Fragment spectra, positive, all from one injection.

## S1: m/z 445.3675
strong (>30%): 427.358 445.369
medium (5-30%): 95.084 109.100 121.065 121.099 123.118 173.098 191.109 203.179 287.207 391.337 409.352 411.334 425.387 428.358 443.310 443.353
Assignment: The ion is C29H49O3+. RT 7.4 min.

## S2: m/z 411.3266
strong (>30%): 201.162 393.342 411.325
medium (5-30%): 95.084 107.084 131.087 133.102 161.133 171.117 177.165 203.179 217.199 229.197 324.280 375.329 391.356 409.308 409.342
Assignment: Tentative composition C28H43O2+. RT 7.3 min.

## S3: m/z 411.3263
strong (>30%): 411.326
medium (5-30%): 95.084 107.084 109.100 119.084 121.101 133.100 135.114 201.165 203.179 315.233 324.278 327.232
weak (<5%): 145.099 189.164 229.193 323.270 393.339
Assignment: Tentative composition C28H43O2+. A better scan would help confirm this. RT 7.4 min.

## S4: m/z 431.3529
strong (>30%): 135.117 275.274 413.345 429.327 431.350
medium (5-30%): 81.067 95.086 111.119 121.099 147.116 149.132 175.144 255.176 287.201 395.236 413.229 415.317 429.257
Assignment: Tentative composition C28H47O3+. RT 7.2 min.

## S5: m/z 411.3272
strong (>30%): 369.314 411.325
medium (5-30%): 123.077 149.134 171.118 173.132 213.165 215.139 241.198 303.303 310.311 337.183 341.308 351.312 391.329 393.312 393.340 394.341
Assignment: Tentative composition C28H43O2+. A better scan would help confirm this. RT 7.2 min.

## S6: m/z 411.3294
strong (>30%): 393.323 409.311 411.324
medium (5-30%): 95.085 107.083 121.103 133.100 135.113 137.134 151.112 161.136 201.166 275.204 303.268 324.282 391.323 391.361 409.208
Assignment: Precursor loses HF to 391.323. Low-mass fragments fit 133.100 C10H13+, 95.085 C7H11+. RT 7.3 min.

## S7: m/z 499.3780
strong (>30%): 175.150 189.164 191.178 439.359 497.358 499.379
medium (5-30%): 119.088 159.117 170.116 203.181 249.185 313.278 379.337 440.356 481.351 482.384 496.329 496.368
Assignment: Tentative composition C32H51O4+. RT 7.3 min.

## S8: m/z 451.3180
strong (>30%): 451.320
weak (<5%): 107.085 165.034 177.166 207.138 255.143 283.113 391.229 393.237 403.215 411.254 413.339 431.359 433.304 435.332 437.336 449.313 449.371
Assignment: No annotation. RT 7.4 min.

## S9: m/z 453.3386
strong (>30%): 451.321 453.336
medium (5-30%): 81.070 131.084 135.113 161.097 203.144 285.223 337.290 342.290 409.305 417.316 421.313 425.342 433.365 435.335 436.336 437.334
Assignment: Tentative composition C30H45O3+. A better scan would help confirm this. RT 7.2 min.

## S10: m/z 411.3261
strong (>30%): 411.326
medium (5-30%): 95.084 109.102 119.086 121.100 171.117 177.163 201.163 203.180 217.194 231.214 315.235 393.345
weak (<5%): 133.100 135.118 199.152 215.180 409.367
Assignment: Tentative composition C28H43O2+. A better scan would help confirm this. RT 7.4 min.

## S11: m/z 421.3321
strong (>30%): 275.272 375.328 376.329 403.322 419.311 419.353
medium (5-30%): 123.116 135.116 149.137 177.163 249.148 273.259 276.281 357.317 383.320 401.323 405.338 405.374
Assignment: Tentative composition C26H45O4+. RT 7.5 min.

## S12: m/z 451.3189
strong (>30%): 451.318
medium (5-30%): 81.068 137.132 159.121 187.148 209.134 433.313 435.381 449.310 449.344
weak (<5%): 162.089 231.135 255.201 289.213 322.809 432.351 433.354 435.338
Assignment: Low-mass fragments fit 137.132 C10H17+. RT 7.3 min.

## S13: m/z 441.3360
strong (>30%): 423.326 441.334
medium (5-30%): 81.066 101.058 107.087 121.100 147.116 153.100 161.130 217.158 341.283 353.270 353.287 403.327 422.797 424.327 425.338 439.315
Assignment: The ion is C29H45O3+. RT 7.2 min.

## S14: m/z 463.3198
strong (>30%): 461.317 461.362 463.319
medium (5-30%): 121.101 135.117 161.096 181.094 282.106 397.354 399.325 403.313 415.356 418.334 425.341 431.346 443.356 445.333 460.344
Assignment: Tentative composition C29H44NaO3+. This ion alone may not settle the call. RT 7.3 min.

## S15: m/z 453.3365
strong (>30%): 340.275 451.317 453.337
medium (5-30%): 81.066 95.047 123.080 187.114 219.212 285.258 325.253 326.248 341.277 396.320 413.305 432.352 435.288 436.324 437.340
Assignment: The ion is C30H45O3+. RT 7.3 min.

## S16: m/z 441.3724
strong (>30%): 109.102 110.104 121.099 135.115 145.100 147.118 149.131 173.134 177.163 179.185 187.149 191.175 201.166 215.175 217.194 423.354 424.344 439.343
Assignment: The ion is C30H49O2+. RT 7.3 min.

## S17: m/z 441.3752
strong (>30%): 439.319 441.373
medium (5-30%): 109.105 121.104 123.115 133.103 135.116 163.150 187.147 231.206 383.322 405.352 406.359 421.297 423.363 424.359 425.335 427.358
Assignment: Precursor loses H2O to 423.363. Low-mass fragments fit 135.116 C10H15+. RT 7.4 min.

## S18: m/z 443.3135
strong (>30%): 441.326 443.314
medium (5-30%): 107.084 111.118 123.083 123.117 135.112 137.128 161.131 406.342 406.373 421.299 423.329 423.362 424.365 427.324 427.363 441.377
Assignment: Tentative composition C26H44NaO4+. RT 7.3 min.

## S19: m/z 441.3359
strong (>30%): 423.325 [C29H43O2+ loss of H2O] 441.337 [C29H45O3+ (precursor)]
medium (5-30%): 149.133 [C11H17+] 175.114 217.161 285.188 353.289 421.352 424.328 425.338 439.313 439.343
weak (<5%): 121.099 127.076 135.116 325.296 405.309 405.381
Assignment: Likely formula C29H44O3 ([M+H]+, ion C29H45O3+). A better scan would help confirm this. (p = 0.74). RT 7.2 min.

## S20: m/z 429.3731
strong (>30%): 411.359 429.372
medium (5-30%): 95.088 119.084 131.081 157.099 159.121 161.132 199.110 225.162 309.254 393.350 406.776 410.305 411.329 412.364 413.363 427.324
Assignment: Tentative composition C29H49O2+. RT 7.4 min.

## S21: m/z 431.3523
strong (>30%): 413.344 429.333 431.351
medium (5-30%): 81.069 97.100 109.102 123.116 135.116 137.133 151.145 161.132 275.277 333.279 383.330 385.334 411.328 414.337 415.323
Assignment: Tentative composition C28H47O3+. RT 7.3 min.

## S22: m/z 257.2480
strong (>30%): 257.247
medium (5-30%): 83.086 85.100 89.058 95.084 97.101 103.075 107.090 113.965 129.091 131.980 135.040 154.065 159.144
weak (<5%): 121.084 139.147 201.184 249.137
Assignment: Tentative composition C16H33O2+. RT 7.5 min.

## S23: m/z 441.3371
strong (>30%): 423.326 [C29H43O2+ loss of H2O] 441.337 [C29H45O3+ (precursor)]
medium (5-30%): 285.185 [C19H25O2+] 353.280 381.315 [C27H41O+ loss of C2H4O2] 424.331 425.344 439.320 439.349
weak (<5%): 121.102 137.134 147.115 189.166 191.183 201.169 203.184 243.172 381.277
Assignment: Likely formula C29H44O3 ([M+H]+, ion C29H45O3+). (p = 0.83). RT 7.3 min.

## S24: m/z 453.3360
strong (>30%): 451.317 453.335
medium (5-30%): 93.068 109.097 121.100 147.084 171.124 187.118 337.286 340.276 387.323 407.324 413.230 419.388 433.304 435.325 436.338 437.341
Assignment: The ion is C30H45O3+. RT 7.2 min.

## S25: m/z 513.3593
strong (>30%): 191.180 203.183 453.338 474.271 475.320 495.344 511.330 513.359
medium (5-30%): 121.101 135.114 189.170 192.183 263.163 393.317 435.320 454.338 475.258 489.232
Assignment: The ion is C32H49O5+. A better scan would help confirm this. RT 7.4 min.
